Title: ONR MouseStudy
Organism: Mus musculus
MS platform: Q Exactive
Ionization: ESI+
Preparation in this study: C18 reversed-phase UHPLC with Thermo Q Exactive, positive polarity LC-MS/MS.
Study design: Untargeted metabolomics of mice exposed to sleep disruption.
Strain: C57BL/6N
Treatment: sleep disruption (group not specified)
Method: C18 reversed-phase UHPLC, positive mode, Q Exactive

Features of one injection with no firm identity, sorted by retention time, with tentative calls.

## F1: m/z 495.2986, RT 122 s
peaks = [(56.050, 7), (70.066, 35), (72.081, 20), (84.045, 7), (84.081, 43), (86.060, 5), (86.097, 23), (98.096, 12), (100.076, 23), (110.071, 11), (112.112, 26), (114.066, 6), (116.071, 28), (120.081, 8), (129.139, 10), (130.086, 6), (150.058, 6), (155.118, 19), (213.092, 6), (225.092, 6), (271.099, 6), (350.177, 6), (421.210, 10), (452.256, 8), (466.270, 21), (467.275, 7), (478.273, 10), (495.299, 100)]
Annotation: C28H39N4O4+; most likely C28H38N4O4 as [M+H]+. No structure assigned. Estimated probability 0.78.
Assigned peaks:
  495.299 precursor
  478.273 C28H36N3O4+ (NH3 lost)
  466.270 C27H36N3O4+ (CH3N lost)
  452.256 C26H34N3O4+ (C2H5N lost)
  421.210 C25H29N2O4+ (C3H10N2 lost)
  350.177 C22H24NO3+
  225.092 C15H13O2+
  213.092 C14H13O2+
  155.118 C8H15N2O+
  130.086 C6H12NO2+
  129.139 C7H17N2+
  120.081 C8H10N+
  116.071 C5H10NO2+
  114.066 C4H8N3O+
  112.112 C7H14N+
  110.071 C5H8N3+
  100.076 C5H10NO+
  98.096 C6H12N+
  86.097 C5H12N+
  86.060 C4H8NO+
  84.081 C5H10N+
  84.045 C4H6NO+
  72.081 C4H10N+
  70.066 C4H8N+
  56.050 C3H6N+
Candidates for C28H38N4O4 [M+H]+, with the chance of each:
  O=C1CC2NCCCNCCCCN(CCCN1)C(=O)CCc1ccc(O)c(c1)Oc1ccc2cc1 (in silico) (0.17)
  none of these (0.83)

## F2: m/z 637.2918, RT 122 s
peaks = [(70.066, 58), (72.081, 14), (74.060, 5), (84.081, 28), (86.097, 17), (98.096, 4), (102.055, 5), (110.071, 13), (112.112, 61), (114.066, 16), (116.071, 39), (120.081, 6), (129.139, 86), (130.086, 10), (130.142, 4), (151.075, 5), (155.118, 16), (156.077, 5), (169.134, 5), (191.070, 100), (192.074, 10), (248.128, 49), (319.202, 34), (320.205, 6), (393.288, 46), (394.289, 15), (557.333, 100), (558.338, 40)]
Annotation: Low-mass fragments fit 129.139 C7H17N2+, 120.081 C8H10N+, 116.071 C5H10NO2+, 112.112 C7H14N+, 86.097 C5H12N+, 84.081 C5H10N+, 72.081 C4H10N+, 70.066 C4H8N+.

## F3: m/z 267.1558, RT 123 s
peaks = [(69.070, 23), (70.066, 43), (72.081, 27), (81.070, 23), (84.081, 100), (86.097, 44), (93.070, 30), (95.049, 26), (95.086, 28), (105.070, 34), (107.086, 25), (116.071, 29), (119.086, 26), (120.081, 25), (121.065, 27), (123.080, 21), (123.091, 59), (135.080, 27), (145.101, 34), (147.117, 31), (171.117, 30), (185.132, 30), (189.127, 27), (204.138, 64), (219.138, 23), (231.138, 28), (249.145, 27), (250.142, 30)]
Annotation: Mass differences fit H2O to 249.145. Low-mass fragments fit 120.081 C8H10N+, 116.071 C5H10NO2+, 95.086 C7H11+, 86.097 C5H12N+, 84.081 C5H10N+, 81.070 C6H9+, 72.081 C4H10N+, 70.066 C4H8N+, 69.070 C5H9+.

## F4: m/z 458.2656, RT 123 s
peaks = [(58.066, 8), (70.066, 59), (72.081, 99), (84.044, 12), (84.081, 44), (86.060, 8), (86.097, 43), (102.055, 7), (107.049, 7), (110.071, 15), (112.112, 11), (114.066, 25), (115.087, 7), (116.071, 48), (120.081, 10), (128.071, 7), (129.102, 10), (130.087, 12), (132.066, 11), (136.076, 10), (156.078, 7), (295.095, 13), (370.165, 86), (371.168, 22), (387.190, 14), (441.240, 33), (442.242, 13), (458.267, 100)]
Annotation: C25H36N3O5+; most likely C25H35N3O5 as [M+H]+. No structure assigned. This scan alone may not settle the call. Estimated probability 0.86.
Assigned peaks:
  458.267 precursor
  441.240 C25H33N2O5+ (NH3 lost)
  387.190 C21H27N2O5+ (C4H9N lost)
  370.165 C21H24NO5+ (C4H12N2 lost)
  156.078 C6H10N3O2+
  136.076 C8H10NO+
  132.066 C5H10NO3+
  130.087 C6H12NO2+
  129.102 C6H13N2O+
  128.071 C6H10NO2+
  120.081 C8H10N+
  116.071 C5H10NO2+
  115.087 C5H11N2O+
  114.066 C4H8N3O+
  112.112 C7H14N+
  110.071 C5H8N3+
  107.049 C7H7O+
  102.055 C4H8NO2+
  86.097 C5H12N+
  86.060 C4H8NO+
  84.081 C5H10N+
  84.044 C4H6NO+
  72.081 C4H10N+
  70.066 C4H8N+
  58.066 C3H8N+

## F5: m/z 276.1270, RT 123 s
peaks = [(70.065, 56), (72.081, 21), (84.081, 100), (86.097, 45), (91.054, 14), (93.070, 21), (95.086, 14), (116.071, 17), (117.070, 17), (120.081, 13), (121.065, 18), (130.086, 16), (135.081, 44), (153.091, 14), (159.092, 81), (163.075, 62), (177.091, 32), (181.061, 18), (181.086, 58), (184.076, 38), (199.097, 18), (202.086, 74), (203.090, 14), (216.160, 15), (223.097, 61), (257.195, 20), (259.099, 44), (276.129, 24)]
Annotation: Low-mass fragments fit 120.081 C8H10N+, 117.070 C9H9+, 116.071 C5H10NO2+, 95.086 C7H11+, 93.070 C7H9+, 91.054 C7H7+, 86.097 C5H12N+, 84.081 C5H10N+, 72.081 C4H10N+, 70.065 C4H8N+.

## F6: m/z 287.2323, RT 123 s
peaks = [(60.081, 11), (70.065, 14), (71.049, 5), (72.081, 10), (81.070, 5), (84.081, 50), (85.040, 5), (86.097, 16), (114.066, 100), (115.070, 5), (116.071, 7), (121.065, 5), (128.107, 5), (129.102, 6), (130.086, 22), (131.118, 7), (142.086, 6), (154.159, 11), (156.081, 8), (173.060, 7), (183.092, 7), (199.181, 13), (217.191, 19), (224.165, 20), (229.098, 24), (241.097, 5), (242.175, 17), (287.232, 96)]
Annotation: Ion formula probably C15H31N2O3+. This scan alone may not settle the call. Estimated probability 0.62.
Assigned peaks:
  287.232 precursor
  242.175 C13H24NO3+ (C2H7N lost)
  224.165 C13H22NO2+ (C2H9NO lost)
  217.191 C11H25N2O2+ (C4H6O lost)
  199.181 C11H23N2O+ (C4H8O2 lost)
  154.159 C10H20N+
  142.086 C7H12NO2+
  131.118 C6H15N2O+
  130.086 C6H12NO2+
  129.102 C6H13N2O+
  128.107 C7H14NO+
  121.065 C8H9O+
  86.097 C5H12N+
  85.040 C3H5N2O+
  84.081 C5H10N+
  81.070 C6H9+
  72.081 C4H10N+
  71.049 C4H7O+
  70.065 C4H8N+
  60.081 C3H10N+

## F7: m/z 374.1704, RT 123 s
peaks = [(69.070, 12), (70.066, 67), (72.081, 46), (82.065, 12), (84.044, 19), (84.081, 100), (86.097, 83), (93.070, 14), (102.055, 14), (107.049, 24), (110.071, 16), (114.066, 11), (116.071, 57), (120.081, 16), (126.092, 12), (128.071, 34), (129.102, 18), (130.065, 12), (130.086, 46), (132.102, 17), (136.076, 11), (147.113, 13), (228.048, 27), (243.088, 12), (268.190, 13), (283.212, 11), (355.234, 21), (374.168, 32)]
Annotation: Ion formula probably C17H25N3NaO5+. This ion alone may not settle the call. Estimated probability 0.58.
Assigned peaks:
  374.168 precursor
  136.076 C8H10NO+
  132.102 C6H14NO2+
  130.086 C6H12NO2+
  130.065 C9H8N+
  129.102 C6H13N2O+
  128.071 C6H10NO2+
  126.092 C7H12NO+
  120.081 C8H10N+
  116.071 C5H10NO2+
  114.066 C4H8N3O+
  110.071 C5H8N3+
  107.049 C7H7O+
  102.055 C4H8NO2+
  93.070 C7H9+
  86.097 C5H12N+
  84.081 C5H10N+
  84.044 C4H6NO+
  82.065 C5H8N+
  72.081 C4H10N+
  70.066 C4H8N+
  69.070 C5H9+

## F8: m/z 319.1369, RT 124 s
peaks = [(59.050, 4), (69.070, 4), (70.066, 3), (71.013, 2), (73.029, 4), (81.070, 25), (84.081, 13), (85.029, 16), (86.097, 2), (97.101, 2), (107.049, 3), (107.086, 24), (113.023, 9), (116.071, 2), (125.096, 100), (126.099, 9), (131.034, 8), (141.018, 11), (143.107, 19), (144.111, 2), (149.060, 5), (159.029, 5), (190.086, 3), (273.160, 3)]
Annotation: Mass differences fit C6H8O6 to 143.107. Low-mass fragments fit 113.023 C5H5O3+, 107.086 C8H11+, 85.029 C4H5O2+, 84.081 C5H10N+, 81.070 C6H9+.

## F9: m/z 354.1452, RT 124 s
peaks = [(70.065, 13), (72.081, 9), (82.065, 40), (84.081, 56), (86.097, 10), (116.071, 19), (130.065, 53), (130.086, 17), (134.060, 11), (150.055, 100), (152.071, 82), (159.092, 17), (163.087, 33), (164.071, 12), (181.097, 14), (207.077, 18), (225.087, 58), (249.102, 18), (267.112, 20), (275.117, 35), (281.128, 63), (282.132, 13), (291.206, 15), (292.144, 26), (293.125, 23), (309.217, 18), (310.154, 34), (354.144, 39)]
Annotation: [M+H]+ of C19H19N3O4; best candidate, uncertain: Cc1ncc(CO)c(C2NC(C(=O)O)Cc3c2[nH]c2ccccc32)c1O. Estimated probability 0.53.
Assigned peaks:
  354.144 precursor
  310.154 C18H20N3O2+ (CO2 lost)
  292.144 C18H18N3O+ (CH2O3 lost)
  281.128 C17H17N2O2+ (C2H3NO2 lost)
  275.117 C18H15N2O+ (CH5NO3 lost)
  267.112 C16H15N2O2+ (C3H5NO2 lost)
  249.102 C16H13N2O+
  225.087 C10H13N2O4+
  207.077 C10H11N2O3+
  181.097 C9H13N2O2+
  164.071 C9H10NO2+
  163.087 C9H11N2O+
  159.092 C10H11N2+
  152.071 C8H10NO2+
  150.055 C8H8NO2+
  134.060 C8H8NO+
  130.086 C6H12NO2+
  130.065 C9H8N+
  116.071 C5H10NO2+
  86.097 C5H12N+
  84.081 C5H10N+
  82.065 C5H8N+
  72.081 C4H10N+
  70.065 C4H8N+
Candidates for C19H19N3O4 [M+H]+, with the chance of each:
  Cc1ncc(CO)c(C2NC(C(=O)O)Cc3c2[nH]c2ccccc32)c1O (0.53)
  none of these (0.47)

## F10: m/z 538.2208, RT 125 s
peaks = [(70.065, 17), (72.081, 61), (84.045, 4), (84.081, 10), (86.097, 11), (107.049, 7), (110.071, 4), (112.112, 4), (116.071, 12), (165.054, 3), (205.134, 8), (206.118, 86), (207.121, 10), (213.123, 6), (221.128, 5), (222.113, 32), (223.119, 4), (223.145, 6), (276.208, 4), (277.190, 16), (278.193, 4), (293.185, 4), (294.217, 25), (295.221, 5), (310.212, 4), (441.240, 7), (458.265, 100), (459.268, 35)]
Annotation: C25H36N3O8S+; most likely C25H35N3O8S as [M+H]+. No structure assigned. This scan alone may not settle the call. Estimated probability 0.89.
Assigned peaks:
  458.265 C25H36N3O5+ (SO3 lost)
  441.240 C25H33N2O5+ (H3NO3S lost)
  310.212 C16H28N3O3+
  294.217 C16H28N3O2+
  277.190 C16H25N2O2+
  223.145 C12H19N2O2+
  222.113 C12H16NO3+
  221.128 C12H17N2O2+
  213.123 C10H17N2O3+
  206.118 C12H16NO2+
  205.134 C12H17N2O+
  116.071 C5H10NO2+
  110.071 C5H8N3+
  107.049 C7H7O+
  86.097 C5H12N+
  84.081 C5H10N+
  72.081 C4H10N+
  70.065 C4H8N+

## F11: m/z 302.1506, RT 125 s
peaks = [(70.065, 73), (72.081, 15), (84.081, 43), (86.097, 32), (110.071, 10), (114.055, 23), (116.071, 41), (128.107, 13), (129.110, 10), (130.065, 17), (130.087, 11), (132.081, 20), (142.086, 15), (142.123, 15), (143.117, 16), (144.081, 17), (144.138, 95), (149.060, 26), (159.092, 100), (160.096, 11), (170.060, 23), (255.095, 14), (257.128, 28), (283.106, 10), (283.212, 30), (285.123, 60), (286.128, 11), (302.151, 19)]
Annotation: Likely trp-pro, NC(Cc1c[nH]c2ccccc12)C(=O)N1CCCC1C(=O)O or a close isomer (C16H19N3O3, [M+H]+). Estimated probability 0.85.
Assigned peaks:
  302.151 precursor
  285.123 C16H17N2O3+ (NH3 lost)
  257.128 C15H17N2O2+ (CH3NO lost)
  170.060 C11H8NO+
  159.092 C10H11N2+
  149.060 C9H9O2+
  144.081 C10H10N+
  143.117 C7H15N2O+
  142.123 C8H16NO+
  142.086 C7H12NO2+
  132.081 C9H10N+
  130.087 C6H12NO2+
  130.065 C9H8N+
  128.107 C7H14NO+
  116.071 C5H10NO2+
  114.055 C5H8NO2+
  110.071 C5H8N3+
  86.097 C5H12N+
  84.081 C5H10N+
  72.081 C4H10N+
  70.065 C4H8N+
Candidates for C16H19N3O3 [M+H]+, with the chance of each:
  trp-pro, NC(Cc1c[nH]c2ccccc12)C(=O)N1CCCC1C(=O)O (0.85)
  none of these (0.15)

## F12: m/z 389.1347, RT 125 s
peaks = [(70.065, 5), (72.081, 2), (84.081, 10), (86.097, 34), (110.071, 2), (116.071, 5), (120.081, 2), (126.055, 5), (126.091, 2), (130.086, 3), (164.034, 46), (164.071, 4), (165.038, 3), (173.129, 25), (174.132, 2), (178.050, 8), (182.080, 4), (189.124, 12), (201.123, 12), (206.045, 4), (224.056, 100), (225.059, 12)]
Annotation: C19H21N2O7+; most likely C19H20N2O7 as [M+H]+. No structure assigned. This scan alone may not settle the call. Estimated probability 0.85.
Assigned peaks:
  224.056 C10H10NO5+
  178.050 C9H8NO3+
  164.071 C9H10NO2+
  164.034 C8H6NO3+
  126.055 C6H8NO2+
  116.071 C5H10NO2+
  86.097 C5H12N+
  84.081 C5H10N+
  70.065 C4H8N+

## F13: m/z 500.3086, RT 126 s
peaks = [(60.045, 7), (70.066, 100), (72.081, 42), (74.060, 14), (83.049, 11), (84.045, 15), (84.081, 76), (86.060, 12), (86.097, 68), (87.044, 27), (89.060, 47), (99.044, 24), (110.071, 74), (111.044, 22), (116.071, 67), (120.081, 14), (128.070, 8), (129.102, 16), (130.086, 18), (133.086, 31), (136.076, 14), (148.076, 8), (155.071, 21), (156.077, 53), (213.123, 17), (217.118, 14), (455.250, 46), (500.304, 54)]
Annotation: Mass differences fit C2H7N to 455.250. Low-mass fragments fit 120.081 C8H10N+, 116.071 C5H10NO2+, 89.060 C4H9O2+, 87.044 C4H7O2+, 86.097 C5H12N+, 86.060 C4H8NO+, 84.081 C5H10N+, 84.045 C4H6NO+, 74.060 C3H8NO+, 72.081 C4H10N+, 70.066 C4H8N+, 60.045 C2H6NO+.

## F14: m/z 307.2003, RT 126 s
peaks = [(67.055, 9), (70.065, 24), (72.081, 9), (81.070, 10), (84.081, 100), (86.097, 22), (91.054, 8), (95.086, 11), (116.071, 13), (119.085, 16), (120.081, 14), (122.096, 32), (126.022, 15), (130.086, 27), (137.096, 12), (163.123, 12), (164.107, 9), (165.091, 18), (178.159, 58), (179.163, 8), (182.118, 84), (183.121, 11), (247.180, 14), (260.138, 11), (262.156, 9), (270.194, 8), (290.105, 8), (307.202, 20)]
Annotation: Ion formula probably C17H27N2O3+. This spectrum alone may not be enough to confirm it. Estimated probability 0.70.
Assigned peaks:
  307.202 precursor
  247.180 C15H23N2O+ (C2H4O2 lost)
  182.118 C10H16NO2+
  178.159 C12H20N+
  165.091 C10H13O2+
  164.107 C10H14NO+
  163.123 C10H15N2+
  137.096 C9H13O+
  130.086 C6H12NO2+
  122.096 C8H12N+
  120.081 C8H10N+
  119.085 C9H11+
  116.071 C5H10NO2+
  95.086 C7H11+
  91.054 C7H7+
  86.097 C5H12N+
  84.081 C5H10N+
  81.070 C6H9+
  72.081 C4H10N+
  70.065 C4H8N+
  67.055 C5H7+

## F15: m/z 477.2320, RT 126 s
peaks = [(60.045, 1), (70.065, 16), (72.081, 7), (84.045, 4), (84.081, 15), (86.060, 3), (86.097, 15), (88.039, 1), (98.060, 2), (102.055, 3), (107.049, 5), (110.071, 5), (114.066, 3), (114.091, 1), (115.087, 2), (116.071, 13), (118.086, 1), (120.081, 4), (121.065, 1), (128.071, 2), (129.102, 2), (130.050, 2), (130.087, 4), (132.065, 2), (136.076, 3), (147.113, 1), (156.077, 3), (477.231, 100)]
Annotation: Low-mass fragments fit 132.065 C5H10NO3+, 130.050 C5H8NO3+, 120.081 C8H10N+, 118.086 C5H12NO2+, 116.071 C5H10NO2+, 115.087 C5H11N2O+, 102.055 C4H8NO2+, 88.039 C3H6NO2+, 86.097 C5H12N+, 86.060 C4H8NO+, 84.081 C5H10N+, 84.045 C4H6NO+, 72.081 C4H10N+, 70.065 C4H8N+, 60.045 C2H6NO+.

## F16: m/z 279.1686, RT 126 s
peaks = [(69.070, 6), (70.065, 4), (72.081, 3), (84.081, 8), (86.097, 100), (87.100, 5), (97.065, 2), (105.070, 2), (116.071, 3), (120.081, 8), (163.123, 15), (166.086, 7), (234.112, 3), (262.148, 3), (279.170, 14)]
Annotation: C15H23N2O3+; most likely C15H22N2O3 as [M+H]+. No structure assigned. Estimated probability 0.99.
Assigned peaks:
  279.170 precursor
  166.086 C9H12NO2+
  163.123 C10H15N2+
  120.081 C8H10N+
  86.097 C5H12N+
  84.081 C5H10N+
  69.070 C5H9+
Candidates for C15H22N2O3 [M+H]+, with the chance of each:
  H-Ile-Phe, CCC(C)C(N)C(=O)NC(Cc1ccccc1)C(=O)O (0.21)
  H-Leu-Phe-OH, CC(C)CC(N)C(=O)NC(Cc1ccccc1)C(=O)O (0.14)
  none of these (0.65)

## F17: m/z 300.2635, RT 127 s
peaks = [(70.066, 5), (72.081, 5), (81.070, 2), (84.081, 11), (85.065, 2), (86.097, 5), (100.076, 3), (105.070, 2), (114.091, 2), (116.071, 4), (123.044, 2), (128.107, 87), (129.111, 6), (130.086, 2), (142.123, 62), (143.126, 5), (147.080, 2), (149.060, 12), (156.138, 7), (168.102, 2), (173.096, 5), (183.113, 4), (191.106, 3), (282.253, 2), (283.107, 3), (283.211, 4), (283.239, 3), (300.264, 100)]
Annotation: Candidate ion formulas, none certain: C16H34N3O2+ 0.88. If right, neutral C16H33N3O2, [M+H]+. If C16H34N3O2+: peaks explained: 156.138 C9H18NO+, 149.060 C9H9O2+, 142.123 C8H16NO+, 128.107 C7H14NO+, 116.071 C5H10NO2+, 86.097 C5H12N+, 84.081 C5H10N+, 72.081 C4H10N+, 70.066 C4H8N+.

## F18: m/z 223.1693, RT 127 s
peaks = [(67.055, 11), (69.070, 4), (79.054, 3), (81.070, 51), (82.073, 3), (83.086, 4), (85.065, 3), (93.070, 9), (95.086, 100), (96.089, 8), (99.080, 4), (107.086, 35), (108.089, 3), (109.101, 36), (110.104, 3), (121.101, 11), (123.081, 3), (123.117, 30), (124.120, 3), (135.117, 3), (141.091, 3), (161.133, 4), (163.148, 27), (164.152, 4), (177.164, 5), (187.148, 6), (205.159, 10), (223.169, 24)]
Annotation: C14H23O2+; most likely C14H22O2 as [M+H]+. No structure assigned. Estimated probability 0.80.
Assigned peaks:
  223.169 precursor
  205.159 C14H21O+ (H2O lost)
  187.148 C14H19+ (2 H2O lost)
  177.164 C13H21+ (CH2O2 lost)
  163.148 C12H19+ (C2H4O2 lost)
  123.117 C9H15+
  109.101 C8H13+
  107.086 C8H11+
  95.086 C7H11+
  93.070 C7H9+
  83.086 C6H11+
  81.070 C6H9+
  67.055 C5H7+

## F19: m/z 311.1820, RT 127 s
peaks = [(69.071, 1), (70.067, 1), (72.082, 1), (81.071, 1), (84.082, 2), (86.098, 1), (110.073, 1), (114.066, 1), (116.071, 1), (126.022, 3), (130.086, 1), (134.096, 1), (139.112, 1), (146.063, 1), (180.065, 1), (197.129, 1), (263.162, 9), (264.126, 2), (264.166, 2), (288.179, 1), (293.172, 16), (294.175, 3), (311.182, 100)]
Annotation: Mass differences fit H2O to 293.172. Candidate ion formulas, none certain: C12H27N2O7+ 0.58. If right, neutral C12H26N2O7, [M+H]+. If C12H27N2O7+: assigned ions: 293.172 C12H25N2O6+, 263.162 C11H23N2O5+, 197.129 C10H17N2O2+, 180.065 C9H10NO3+, 139.112 C9H15O+, 134.096 C9H12N+.
